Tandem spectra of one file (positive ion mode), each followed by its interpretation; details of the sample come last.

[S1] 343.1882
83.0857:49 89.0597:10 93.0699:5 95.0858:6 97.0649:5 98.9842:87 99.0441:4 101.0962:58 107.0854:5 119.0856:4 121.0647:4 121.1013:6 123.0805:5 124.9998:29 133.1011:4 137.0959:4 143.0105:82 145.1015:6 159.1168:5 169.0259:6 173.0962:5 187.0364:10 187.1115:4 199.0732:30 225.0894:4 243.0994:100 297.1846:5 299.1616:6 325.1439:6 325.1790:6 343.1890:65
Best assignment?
[M+H]+ of C14H31O7P; best candidate, uncertain: bis(2-butoxyethyl) 2-hydroxyethyl phosphate, CCCCOCCOP(=O)(OCCO)OCCOCCCC. (p = 0.62). RT = 8.2 min.
Possible structures for C14H31O7P [M+H]+ (probability): bis(2-butoxyethyl) 2-hydroxyethyl phosphate, CCCCOCCOP(=O)(OCCO)OCCOCCCC (62%); CCCCOCCOCCOP(=O)(O)OCCOCCCC (in silico) (5%); none of these (33%)
Fragment ions: 343.1890 C14H32O7P+ precursor; 299.1616 C12H28O6P+ (C2H4O lost); 243.0994 C8H20O6P+; 225.0894 C8H18O5P+; 199.0732 C6H16O5P+; 187.1115 C13H15O+; 187.0364 C4H12O6P+; 173.0962 C12H13O+; 169.0259 C4H10O5P+; 159.1168 C12H15+; 145.1015 C11H13+; 143.0105 C2H8O5P+; 137.0959 C9H13O+; 133.1011 C10H13+; 124.9998 C2H6O4P+; 121.1013 C9H13+; 121.0647 C8H9O+; 119.0856 C9H11+; 107.0854 C8H11+; 101.0962 C6H13O+; 99.0441 C5H7O2+; 98.9842 H4O4P+; 97.0649 C6H9O+; 95.0858 C7H11+; 93.0699 C7H9+; 89.0597 C4H9O2+; 83.0857 C6H11+

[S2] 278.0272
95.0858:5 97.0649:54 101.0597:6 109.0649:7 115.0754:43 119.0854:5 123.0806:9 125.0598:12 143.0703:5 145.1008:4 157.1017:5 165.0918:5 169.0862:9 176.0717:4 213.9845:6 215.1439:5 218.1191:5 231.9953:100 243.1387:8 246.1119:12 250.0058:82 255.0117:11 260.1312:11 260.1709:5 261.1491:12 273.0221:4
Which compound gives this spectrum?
Formula: undetermined. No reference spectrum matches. RT = 8.5 min

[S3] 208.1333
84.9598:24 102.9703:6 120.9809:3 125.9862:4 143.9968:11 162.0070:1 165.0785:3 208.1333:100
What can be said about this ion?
Tentative composition C12H18NO2+. RT = 8.1 min

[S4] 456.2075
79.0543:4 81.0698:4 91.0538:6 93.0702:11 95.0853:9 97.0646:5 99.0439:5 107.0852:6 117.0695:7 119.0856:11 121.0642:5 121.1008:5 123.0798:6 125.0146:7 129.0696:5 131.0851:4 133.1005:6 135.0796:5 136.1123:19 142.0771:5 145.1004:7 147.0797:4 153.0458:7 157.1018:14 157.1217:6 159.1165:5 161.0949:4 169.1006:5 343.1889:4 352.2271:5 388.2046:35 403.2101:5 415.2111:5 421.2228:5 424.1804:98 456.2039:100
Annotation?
Losses from the precursor: CH4O to 424.1804. By mass alone: 159.1165 C12H15+, 157.1018 C12H13+, 136.1123 C9H14N+, 129.0696 C10H9+, 121.1008 C9H13+, 119.0856 C9H11+, 117.0695 C9H9+, 107.0852 C8H11+, 97.0646 C6H9O+, 95.0853 C7H11+, 93.0702 C7H9+, 91.0538 C7H7+. Formula: undetermined. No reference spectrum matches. RT = 8.4 min

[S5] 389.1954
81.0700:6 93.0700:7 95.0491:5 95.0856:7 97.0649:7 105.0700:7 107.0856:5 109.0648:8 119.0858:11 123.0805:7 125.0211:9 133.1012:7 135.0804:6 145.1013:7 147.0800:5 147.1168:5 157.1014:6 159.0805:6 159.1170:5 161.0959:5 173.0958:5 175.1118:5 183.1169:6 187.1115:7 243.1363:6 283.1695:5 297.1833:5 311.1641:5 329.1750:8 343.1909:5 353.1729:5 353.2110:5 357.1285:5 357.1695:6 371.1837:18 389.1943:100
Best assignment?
The ion is C22H29O6+. (p = 1.00). RT = 8.3 min.
Fragment ions: 389.1943 C22H29O6+ precursor; 357.1695 C21H25O5+ (CH4O lost); 343.1909 C21H27O4+ (CH2O2 lost); 329.1750 C20H25O4+ (C2H4O2 lost); 311.1641 C20H23O3+ (C2H6O3 lost); 283.1695 C19H23O2+; 187.1115 C13H15O+; 183.1169 C14H15+; 175.1118 C12H15O+; 173.0958 C12H13O+; 161.0959 C11H13O+; 159.1170 C12H15+; 159.0805 C11H11O+; 157.1014 C12H13+; 147.1168 C11H15+; 147.0800 C10H11O+; 145.1013 C11H13+; 135.0804 C9H11O+; 133.1012 C10H13+; 119.0858 C9H11+; 109.0648 C7H9O+; 107.0856 C8H11+; 105.0700 C8H9+; 97.0649 C6H9O+; 95.0856 C7H11+; 95.0491 C6H7O+; 93.0700 C7H9+; 81.0700 C6H9+

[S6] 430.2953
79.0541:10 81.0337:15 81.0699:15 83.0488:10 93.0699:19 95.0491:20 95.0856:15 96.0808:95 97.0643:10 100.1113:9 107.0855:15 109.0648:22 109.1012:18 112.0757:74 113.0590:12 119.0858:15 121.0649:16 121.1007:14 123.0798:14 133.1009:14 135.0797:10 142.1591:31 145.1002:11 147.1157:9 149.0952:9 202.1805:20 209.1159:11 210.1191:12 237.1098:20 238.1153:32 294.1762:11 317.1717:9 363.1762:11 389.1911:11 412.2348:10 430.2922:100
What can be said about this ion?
By mass alone: 142.1591 C9H20N+, 133.1009 C10H13+, 121.1007 C9H13+, 121.0649 C8H9O+, 119.0858 C9H11+, 112.0757 C6H10NO+, 109.1012 C8H13+, 109.0648 C7H9O+, 107.0855 C8H11+, 97.0643 C6H9O+, 96.0808 C6H10N+, 95.0856 C7H11+, 95.0491 C6H7O+, 93.0699 C7H9+, 83.0488 C5H7O+, 81.0699 C6H9+, 81.0337 C5H5O+, 79.0541 C6H7+. Formula: undetermined. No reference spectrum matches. RT = 8.2 min

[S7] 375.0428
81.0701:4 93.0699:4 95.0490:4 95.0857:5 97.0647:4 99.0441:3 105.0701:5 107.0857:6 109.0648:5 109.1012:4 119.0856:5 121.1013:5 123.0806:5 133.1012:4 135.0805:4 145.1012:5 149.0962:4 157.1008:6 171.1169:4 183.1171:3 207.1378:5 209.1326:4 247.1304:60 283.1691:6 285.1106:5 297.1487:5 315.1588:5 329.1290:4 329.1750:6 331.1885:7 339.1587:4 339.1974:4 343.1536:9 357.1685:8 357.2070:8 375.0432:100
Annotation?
By mass alone: 171.1169 C13H15+, 157.1008 C12H13+, 149.0962 C10H13O+, 145.1012 C11H13+, 135.0805 C9H11O+, 133.1012 C10H13+, 121.1013 C9H13+, 119.0856 C9H11+, 109.1012 C8H13+, 109.0648 C7H9O+, 107.0857 C8H11+, 105.0701 C8H9+, 99.0441 C5H7O2+, 97.0647 C6H9O+, 95.0857 C7H11+, 95.0490 C6H7O+, 93.0699 C7H9+, 81.0701 C6H9+. Formula: undetermined. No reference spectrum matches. RT = 8.5 min

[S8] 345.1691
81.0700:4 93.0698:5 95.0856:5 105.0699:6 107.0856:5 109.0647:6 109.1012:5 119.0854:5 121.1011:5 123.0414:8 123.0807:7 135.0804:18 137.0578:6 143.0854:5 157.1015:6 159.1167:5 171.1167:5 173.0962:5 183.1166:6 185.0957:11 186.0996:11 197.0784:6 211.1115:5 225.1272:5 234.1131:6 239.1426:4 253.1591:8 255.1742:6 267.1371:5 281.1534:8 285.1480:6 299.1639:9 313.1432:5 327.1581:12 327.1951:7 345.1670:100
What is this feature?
Losses from the precursor: H2O to 327.1581, CH2O2 to 299.1639, CH2O2 + H2O to 281.1534, C6H10O5 to 183.1166. By mass alone: 171.1167 C13H15+, 159.1167 C12H15+, 157.1015 C12H13+, 143.0854 C11H11+, 135.0804 C9H11O+, 121.1011 C9H13+, 119.0854 C9H11+, 109.1012 C8H13+, 109.0647 C7H9O+, 107.0856 C8H11+, 105.0699 C8H9+, 95.0856 C7H11+, 93.0698 C7H9+, 81.0700 C6H9+. Formula: undetermined. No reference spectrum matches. RT = 8.2 min

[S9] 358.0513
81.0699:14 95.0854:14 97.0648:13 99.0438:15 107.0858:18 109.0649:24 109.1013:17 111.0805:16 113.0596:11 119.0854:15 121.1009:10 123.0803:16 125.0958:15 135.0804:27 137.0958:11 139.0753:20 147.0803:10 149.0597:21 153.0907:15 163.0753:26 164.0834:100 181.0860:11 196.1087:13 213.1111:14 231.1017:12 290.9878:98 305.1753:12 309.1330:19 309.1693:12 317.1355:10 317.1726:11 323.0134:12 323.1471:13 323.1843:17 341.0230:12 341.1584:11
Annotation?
Losses from the precursor: H2O + NH3 to 323.0134. By mass alone: 137.0958 C9H13O+, 135.0804 C9H11O+, 125.0958 C8H13O+, 121.1009 C9H13+, 119.0854 C9H11+, 113.0596 C6H9O2+, 111.0805 C7H11O+, 109.1013 C8H13+, 109.0649 C7H9O+, 107.0858 C8H11+, 99.0438 C5H7O2+, 97.0648 C6H9O+, 95.0854 C7H11+, 81.0699 C6H9+. Ranked ion formulas (unconfirmed): C14H17NO6PS+ (score 0.19, explains 87%). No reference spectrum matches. RT = 8.4 min

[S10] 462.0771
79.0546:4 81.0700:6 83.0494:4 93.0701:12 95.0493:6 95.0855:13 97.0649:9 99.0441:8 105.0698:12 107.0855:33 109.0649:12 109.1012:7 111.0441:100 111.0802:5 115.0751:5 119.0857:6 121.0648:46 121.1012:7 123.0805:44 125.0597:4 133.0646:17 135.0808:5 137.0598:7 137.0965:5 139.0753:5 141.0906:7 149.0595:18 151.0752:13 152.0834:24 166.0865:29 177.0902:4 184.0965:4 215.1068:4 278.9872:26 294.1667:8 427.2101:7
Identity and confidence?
By mass alone: 166.0865 C9H12NO2+, 141.0906 C8H13O2+, 137.0965 C9H13O+, 137.0598 C8H9O2+, 121.1012 C9H13+, 121.0648 C8H9O+, 119.0857 C9H11+, 111.0802 C7H11O+, 111.0441 C6H7O2+, 109.1012 C8H13+, 109.0649 C7H9O+, 107.0855 C8H11+, 105.0698 C8H9+, 99.0441 C5H7O2+, 97.0649 C6H9O+, 95.0855 C7H11+, 95.0493 C6H7O+, 93.0701 C7H9+, 81.0700 C6H9+. Ranked ion formulas (unconfirmed): C25H18Cl2N3O2+ (score 0.12, explains 97%). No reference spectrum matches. RT = 8.4 min

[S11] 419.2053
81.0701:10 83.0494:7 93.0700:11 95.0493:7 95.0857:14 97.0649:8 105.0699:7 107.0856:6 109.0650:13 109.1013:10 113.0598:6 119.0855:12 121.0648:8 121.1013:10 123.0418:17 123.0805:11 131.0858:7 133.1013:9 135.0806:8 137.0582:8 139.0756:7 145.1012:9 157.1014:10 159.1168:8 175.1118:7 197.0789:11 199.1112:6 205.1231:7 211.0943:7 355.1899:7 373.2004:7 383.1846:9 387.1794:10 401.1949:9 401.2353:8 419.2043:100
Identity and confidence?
Tentative composition C23H31O7+. A better scan would help confirm this. (p = 0.78). RT = 8.4 min.
Fragment ions: 419.2043 C23H31O7+ precursor; 401.1949 C23H29O6+ (H2O lost); 387.1794 C22H27O6+ (CH4O lost); 383.1846 C23H27O5+ (2 H2O lost); 373.2004 C22H29O5+ (CH2O2 lost); 355.1899 C22H27O4+ (CH2O2 + H2O lost); 205.1231 C13H17O2+; 199.1112 C14H15O+; 175.1118 C12H15O+; 159.1168 C12H15+; 157.1014 C12H13+; 145.1012 C11H13+; 139.0756 C8H11O2+; 135.0806 C9H11O+; 133.1013 C10H13+; 131.0858 C10H11+; 121.1013 C9H13+; 121.0648 C8H9O+; 119.0855 C9H11+; 113.0598 C6H9O2+; 109.1013 C8H13+; 109.0650 C7H9O+; 107.0856 C8H11+; 105.0699 C8H9+; 97.0649 C6H9O+; 95.0857 C7H11+; 95.0493 C6H7O+; 93.0700 C7H9+; 83.0494 C5H7O+; 81.0701 C6H9+

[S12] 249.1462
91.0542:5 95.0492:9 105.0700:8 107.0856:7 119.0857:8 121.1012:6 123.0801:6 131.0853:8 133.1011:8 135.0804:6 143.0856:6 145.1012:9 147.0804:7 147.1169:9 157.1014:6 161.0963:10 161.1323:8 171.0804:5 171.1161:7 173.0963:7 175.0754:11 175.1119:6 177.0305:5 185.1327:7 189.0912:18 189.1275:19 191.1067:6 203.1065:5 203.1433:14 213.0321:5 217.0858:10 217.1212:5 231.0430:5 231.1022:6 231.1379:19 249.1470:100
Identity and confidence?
Likely formula C13H22O3 ([M+Na]+, ion C13H22NaO3+). This ion alone may not settle the call. (p = 0.82). RT = 8.2 min.
Fragment ions: 249.1470 C13H22NaO3+ precursor; 189.1275 C13H17O+ (H5NaO2 lost); 175.1119 C12H15O+ (CH7NaO2 lost); 171.1161 C13H15+ (H7NaO3 lost); 161.1323 C12H17+ (CH5NaO3 lost); 161.0963 C11H13O+ (C2H9NaO2 lost); 157.1014 C12H13+ (CH9NaO3 lost); 147.1169 C11H15+; 147.0804 C10H11O+; 145.1012 C11H13+; 143.0856 C11H11+; 135.0804 C9H11O+; 133.1011 C10H13+; 131.0853 C10H11+; 121.1012 C9H13+; 119.0857 C9H11+; 107.0856 C8H11+; 105.0700 C8H9+; 95.0492 C6H7O+; 91.0542 C7H7+

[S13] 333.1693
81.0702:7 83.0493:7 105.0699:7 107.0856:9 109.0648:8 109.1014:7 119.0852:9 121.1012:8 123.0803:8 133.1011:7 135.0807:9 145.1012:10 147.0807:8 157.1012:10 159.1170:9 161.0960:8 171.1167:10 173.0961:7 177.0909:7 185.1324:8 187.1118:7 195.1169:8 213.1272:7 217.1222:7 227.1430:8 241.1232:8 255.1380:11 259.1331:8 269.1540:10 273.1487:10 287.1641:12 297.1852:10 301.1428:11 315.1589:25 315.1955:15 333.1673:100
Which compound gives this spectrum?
Losses from the precursor: H2O to 315.1589, CH4O to 301.1428, CH2O2 to 287.1641, CH2O2 + H2O to 269.1540. By mass alone: 171.1167 C13H15+, 159.1170 C12H15+, 157.1012 C12H13+, 145.1012 C11H13+, 135.0807 C9H11O+, 133.1011 C10H13+, 121.1012 C9H13+, 119.0852 C9H11+, 109.1014 C8H13+, 109.0648 C7H9O+, 107.0856 C8H11+, 105.0699 C8H9+, 83.0493 C5H7O+, 81.0702 C6H9+. Formula: undetermined. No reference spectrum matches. RT = 8.3 min

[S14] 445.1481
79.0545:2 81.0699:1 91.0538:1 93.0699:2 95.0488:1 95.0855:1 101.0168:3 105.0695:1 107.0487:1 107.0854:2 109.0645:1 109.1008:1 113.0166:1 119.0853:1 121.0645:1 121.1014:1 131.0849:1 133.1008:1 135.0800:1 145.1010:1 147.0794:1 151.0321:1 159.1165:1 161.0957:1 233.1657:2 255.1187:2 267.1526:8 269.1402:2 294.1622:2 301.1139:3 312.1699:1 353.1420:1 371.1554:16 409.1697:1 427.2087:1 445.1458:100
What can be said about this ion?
By mass alone: 161.0957 C11H13O+, 121.1014 C9H13+, 119.0853 C9H11+, 109.0645 C7H9O+, 107.0854 C8H11+, 105.0695 C8H9+, 95.0855 C7H11+, 95.0488 C6H7O+, 93.0699 C7H9+, 91.0538 C7H7+, 81.0699 C6H9+, 79.0545 C6H7+. Formula: undetermined. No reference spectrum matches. RT = 8.4 min

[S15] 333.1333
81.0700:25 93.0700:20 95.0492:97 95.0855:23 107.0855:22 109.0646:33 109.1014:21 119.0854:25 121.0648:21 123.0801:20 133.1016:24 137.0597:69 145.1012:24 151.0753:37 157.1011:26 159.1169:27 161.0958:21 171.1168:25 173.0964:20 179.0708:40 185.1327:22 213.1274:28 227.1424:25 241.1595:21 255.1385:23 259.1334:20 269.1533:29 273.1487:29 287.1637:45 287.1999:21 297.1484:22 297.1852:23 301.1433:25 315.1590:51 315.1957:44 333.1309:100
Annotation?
Tentative composition C18H21O6+. (p = 0.84). RT = 8.1 min.
Fragment ions: 333.1309 C18H21O6+ precursor; 259.1334 C16H19O3+ (C2H2O3 lost); 255.1385 C17H19O2+ (CH2O4 lost); 227.1424 C16H19O+; 213.1274 C15H17O+; 185.1327 C14H17+; 179.0708 C10H11O3+; 173.0964 C12H13O+; 171.1168 C13H15+; 161.0958 C11H13O+; 159.1169 C12H15+; 157.1011 C12H13+; 151.0753 C9H11O2+; 145.1012 C11H13+; 137.0597 C8H9O2+; 133.1016 C10H13+; 121.0648 C8H9O+; 119.0854 C9H11+; 109.1014 C8H13+; 109.0646 C7H9O+; 107.0855 C8H11+; 95.0855 C7H11+; 95.0492 C6H7O+; 93.0700 C7H9+; 81.0700 C6H9+

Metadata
Source given for the study: environmental samples
Instrument: Q Exactive
Study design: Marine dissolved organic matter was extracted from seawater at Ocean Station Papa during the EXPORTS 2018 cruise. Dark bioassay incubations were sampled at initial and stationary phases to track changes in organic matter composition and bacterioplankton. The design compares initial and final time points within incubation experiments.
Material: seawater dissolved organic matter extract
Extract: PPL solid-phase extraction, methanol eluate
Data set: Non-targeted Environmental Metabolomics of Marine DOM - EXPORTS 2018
